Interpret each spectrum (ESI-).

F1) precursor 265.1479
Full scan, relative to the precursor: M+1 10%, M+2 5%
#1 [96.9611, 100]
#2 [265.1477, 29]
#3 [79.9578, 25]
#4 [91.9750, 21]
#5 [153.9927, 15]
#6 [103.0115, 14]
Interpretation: [M-H]- of C12H26O4S; a weak lead is Dodecyl sulfate, CCCCCCCCCCCCOS(=O)(=O)O or something close to it. Class: Organic sulfuric acids and derivatives. Estimated probability 0.52. Retention time: 32.8 min. CE 53.
Peaks: 96.9611 HO4S-; 265.1477 C12H25O4S- (precursor)
Possible structures for C12H26O4S [M-H]- (probability): Dodecyl sulfate, CCCCCCCCCCCCOS(=O)(=O)O 0.34; 7-methylundecyl hydrogen sulfate, CCCCC(C)CCCCCCOS(=O)(=O)O 0.08; 10-methylundecyl hydrogen sulfate, CC(C)CCCCCCCCCOS(=O)(=O)O 0.07; 9-methylundecyl hydrogen sulfate, CCC(C)CCCCCCCCOS(=O)(=O)O 0.06; 5-methylundecyl hydrogen sulfate, CCCCCCC(C)CCCCOS(=O)(=O)O 0.05; not listed 0.40

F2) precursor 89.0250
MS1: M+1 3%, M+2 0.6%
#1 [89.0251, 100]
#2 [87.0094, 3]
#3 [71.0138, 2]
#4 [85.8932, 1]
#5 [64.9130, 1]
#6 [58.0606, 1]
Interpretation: C3H5O3-; most likely C3H6O3 as [M-H]-. No structure assigned. Retention time: 32.7 min. CE 53.

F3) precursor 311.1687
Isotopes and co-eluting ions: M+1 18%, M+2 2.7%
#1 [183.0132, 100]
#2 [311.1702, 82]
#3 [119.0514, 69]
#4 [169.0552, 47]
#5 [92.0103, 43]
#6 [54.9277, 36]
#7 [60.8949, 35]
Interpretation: Likely C11-LAS, CCCCCCC(CCCC)c1ccc(S(=O)(=O)O)cc1 or a close isomer (C17H28O3S, [M-H]-). Class: Benzene and substituted derivatives. A better scan would help confirm this. Estimated probability 0.79. Retention time: 33.0 min. CE 53.
Peaks: 119.0514 C8H7O-; 183.0132 C8H7O3S-; 311.1702 C17H27O3S- (precursor)
Possible structures for C17H28O3S [M-H]- (probability): 4-undecan-3-ylbenzenesulfonic acid, CCCCCCCCC(CC)c1ccc(S(=O)(=O)O)cc1 0.09; C11-LAS, CCCCCCC(CCCC)c1ccc(S(=O)(=O)O)cc1 0.06; 4-undecan-6-ylbenzenesulfonic acid, CCCCCC(CCCCC)c1ccc(S(=O)(=O)O)cc1 0.04; 4-undecan-2-ylbenzenesulfonic acid, CCCCCCCCCC(C)c1ccc(S(=O)(=O)O)cc1 0.03; not listed 0.78

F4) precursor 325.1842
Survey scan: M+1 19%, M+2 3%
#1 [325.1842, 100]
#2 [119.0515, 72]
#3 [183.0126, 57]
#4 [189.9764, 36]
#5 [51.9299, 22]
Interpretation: C18H29O3S-; most likely C18H30O3S as [M-H]-. No structure assigned. A better scan would help confirm this. Estimated probability 0.72. Retention time: 32.8 min. CE 53.
Peaks: 119.0515 C8H7O-; 183.0126 C8H7O3S-; 325.1842 C18H29O3S- (precursor)
Possible structures for C18H30O3S [M-H]- (probability): 4-dodecan-3-ylbenzenesulfonic acid, CCCCCCCCCC(CC)c1ccc(S(=O)(=O)O)cc1 0.06; 4-dodecan-5-ylbenzenesulfonic acid, CCCCCCCC(CCCC)c1ccc(S(=O)(=O)O)cc1 0.03; 4-dodecan-2-ylbenzenesulfonic acid, CCCCCCCCCCC(C)c1ccc(S(=O)(=O)O)cc1 0.03; 4-dodecan-4-ylbenzenesulfonic acid, CCCCCCCCC(CCC)c1ccc(S(=O)(=O)O)cc1 0.03; 4-dodecan-6-ylbenzenesulfonic acid, CCCCCCC(CCCCC)c1ccc(S(=O)(=O)O)cc1 0.03; not listed 0.82

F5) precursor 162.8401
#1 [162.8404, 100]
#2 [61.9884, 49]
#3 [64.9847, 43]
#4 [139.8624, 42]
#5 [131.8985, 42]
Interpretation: Reads as inorganic or metal-containing ion. Estimated probability 0.65. The spectrum may be mixed. Retention time: 32.8 min. CE 53.

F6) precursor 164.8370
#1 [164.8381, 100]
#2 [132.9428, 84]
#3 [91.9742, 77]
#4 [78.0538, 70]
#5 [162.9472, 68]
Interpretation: Reads as inorganic or metal-containing ion. Estimated probability 0.65. The spectrum may be mixed. Retention time: 32.7 min. CE 53.

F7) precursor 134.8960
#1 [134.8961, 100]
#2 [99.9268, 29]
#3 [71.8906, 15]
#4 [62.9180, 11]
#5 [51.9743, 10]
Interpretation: Reads as inorganic or metal-containing ion. Estimated probability 0.65. The spectrum may be mixed. Retention time: 32.9 min. CE 53.

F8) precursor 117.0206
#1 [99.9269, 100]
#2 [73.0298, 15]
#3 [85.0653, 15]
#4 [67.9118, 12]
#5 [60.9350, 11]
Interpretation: Reads as inorganic or metal-containing ion. Estimated probability 0.65. The spectrum may be mixed. Retention time: 32.9 min. CE 53.

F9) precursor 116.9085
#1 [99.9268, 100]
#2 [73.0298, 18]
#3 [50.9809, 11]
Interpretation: Reads as inorganic or metal-containing ion. A better scan would help confirm this. Estimated probability 0.78. The spectrum may be mixed. Retention time: 32.9 min. CE 53.

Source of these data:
Organism or sample type: Rattus norvegicus
Acquired on: Thermo Q Exactive Orbitrap
Run details: treatment: vehicle (saline); material: serum; health: control (group housed); time: 3 weeks treatment; chromatography: HILIC; SeQuant ZIC-HILIC (150 x 2.1mm,5um); group: Control
Data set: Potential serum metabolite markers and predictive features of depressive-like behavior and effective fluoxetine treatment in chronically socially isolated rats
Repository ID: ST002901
